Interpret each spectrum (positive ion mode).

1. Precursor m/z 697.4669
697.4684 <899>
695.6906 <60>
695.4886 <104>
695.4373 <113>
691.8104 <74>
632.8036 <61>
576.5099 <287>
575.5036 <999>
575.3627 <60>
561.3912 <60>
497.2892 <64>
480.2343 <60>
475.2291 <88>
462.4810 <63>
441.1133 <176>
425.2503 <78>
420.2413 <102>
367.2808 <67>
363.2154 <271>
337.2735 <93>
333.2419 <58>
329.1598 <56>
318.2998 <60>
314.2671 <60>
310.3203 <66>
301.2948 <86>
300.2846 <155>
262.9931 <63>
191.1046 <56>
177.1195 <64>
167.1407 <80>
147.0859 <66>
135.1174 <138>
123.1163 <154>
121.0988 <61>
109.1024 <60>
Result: By mass alone: 135.1174 C10H15+, 123.1163 C9H15+. No formula scored well. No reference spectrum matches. Elutes at 11.7 min.

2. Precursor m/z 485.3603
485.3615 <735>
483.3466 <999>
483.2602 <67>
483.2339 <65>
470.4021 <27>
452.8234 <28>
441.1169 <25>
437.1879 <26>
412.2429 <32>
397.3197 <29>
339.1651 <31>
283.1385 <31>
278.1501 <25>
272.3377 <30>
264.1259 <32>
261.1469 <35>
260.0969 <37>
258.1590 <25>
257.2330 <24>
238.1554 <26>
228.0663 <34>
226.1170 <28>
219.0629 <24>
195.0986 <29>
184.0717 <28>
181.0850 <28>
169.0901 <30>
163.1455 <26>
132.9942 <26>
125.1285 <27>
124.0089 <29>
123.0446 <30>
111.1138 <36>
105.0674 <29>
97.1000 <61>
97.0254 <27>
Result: Best ion formula, uncertain: C29H50NaO4+. Another ion of the same compound would help confirm this. Elutes at 11.6 min.

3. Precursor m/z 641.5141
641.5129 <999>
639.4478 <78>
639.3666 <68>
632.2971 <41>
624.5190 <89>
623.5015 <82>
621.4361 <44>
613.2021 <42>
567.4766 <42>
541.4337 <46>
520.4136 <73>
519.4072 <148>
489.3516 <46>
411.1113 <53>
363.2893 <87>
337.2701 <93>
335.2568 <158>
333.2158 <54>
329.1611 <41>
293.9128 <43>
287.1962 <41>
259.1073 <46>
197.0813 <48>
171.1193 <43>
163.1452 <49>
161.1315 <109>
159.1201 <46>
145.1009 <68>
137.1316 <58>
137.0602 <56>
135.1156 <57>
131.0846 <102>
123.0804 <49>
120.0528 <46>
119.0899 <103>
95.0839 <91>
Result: Mass differences fit H2O to 623.5015. The ion is C41H69O5+. Elutes at 11.7 min.

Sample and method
Species: Citrus sinensis
Acquired on: maXis 4G
Preparation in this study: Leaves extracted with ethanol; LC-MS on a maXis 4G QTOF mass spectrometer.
Method: maXis 4G LC-MS
Extract: ethanol
Material: leaf
Data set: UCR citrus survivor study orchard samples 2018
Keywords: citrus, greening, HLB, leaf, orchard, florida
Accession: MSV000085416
